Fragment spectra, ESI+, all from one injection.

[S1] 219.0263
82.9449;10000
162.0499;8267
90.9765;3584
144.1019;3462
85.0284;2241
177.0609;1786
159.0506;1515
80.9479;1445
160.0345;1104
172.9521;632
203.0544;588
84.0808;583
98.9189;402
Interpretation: Fragments with one fitting formula: 85.0284 C4H5O2+. tR 0.3 min.

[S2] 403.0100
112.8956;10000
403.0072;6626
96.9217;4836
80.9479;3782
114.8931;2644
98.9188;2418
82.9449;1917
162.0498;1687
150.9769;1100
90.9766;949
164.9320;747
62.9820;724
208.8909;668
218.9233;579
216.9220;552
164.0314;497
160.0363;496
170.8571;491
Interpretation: Likely inorganic or metal-containing ion. tR 0.3 min.

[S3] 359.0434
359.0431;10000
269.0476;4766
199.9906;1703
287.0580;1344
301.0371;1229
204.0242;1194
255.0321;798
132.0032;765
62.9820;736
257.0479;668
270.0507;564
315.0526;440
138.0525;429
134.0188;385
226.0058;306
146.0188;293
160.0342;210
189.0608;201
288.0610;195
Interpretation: Tentative formulas, best first: C15H11N4O5S+ (score 0.25, explains 95%). tR 0.3 min.

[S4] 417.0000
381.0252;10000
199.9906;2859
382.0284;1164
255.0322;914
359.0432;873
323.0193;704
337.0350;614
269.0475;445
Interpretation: Tentative formulas, best first: C19H15BrClN2O2+ (score 0.20, explains 79%). Mass differences fit HCl to 381.0252. tR 0.3 min.

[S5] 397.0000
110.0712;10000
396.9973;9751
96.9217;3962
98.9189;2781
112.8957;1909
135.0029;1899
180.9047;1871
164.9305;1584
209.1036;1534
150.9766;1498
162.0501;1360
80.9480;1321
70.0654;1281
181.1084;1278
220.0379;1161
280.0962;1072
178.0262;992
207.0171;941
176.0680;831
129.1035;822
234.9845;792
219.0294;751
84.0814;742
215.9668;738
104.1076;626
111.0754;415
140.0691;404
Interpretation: Likely inorganic or metal-containing ion. A better scan would help confirm this. tR 0.3 min.

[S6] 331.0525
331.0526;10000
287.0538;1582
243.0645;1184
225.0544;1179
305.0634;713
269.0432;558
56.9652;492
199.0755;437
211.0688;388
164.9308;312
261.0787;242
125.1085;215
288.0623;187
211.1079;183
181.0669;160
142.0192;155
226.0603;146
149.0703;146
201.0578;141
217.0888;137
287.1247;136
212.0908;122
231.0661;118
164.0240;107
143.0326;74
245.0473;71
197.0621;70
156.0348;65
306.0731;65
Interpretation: Tentative composition C10H16KN2O8+. This ion alone may not settle the call. tR 0.3 min.

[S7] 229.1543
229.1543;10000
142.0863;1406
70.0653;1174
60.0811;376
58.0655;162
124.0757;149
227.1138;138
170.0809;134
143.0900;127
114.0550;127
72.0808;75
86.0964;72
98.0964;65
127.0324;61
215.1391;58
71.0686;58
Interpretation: Tentatively Tmap, CC(C(=O)N1CCCC1C(=O)[O-])[N+](C)(C)C (C11H21N2O3, [M]+). tR 0.4 min.
Possible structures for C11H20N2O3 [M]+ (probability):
Tmap, CC(C(=O)N1CCCC1C(=O)[O-])[N+](C)(C)C 70%
something else 30%
Peak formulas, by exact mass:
58.0655 = C3H8N+
60.0811 = C3H10N+
70.0653 = C4H8N+
72.0808 = C4H10N+
86.0964 = C5H12N+
98.0964 = C6H12N+
114.0550 = C5H8NO2+
124.0757 = C7H10NO+
142.0863 = C7H12NO2+
170.0809 = C8H12NO3+
215.1391 = C10H19N2O3+
229.1543 = C11H21N2O3+ (precursor)

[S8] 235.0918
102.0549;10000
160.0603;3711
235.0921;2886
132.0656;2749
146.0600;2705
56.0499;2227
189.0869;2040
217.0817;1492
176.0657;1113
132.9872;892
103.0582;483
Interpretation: Tentatively Ethylenediaminetriacetic acid, O=C(O)CNCCN(CC(=O)O)CC(=O)O (C8H14N2O6, [M+H]+). tR 0.4 min.
Possible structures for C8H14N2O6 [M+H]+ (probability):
Ethylenediaminetriacetic acid, O=C(O)CNCCN(CC(=O)O)CC(=O)O 70%
something else 30%
Peak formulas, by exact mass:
56.0499 = C3H6N+
102.0549 = C4H8NO2+
132.0656 = C5H10NO3+
132.9872 = C2HN2O5+
160.0603 = C6H10NO4+
189.0869 = C7H13N2O4+
217.0817 = C8H13N2O5+
235.0921 = C8H15N2O6+ (precursor)

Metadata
Organism: Homo sapiens
Mass spectrometer: Q Exactive
Preparation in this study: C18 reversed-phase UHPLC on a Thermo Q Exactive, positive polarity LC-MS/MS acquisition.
Method: C18 RP-UHPLC, positive mode, Q Exactive
Material: blood plasma
Dataset: ONR HumanStudy
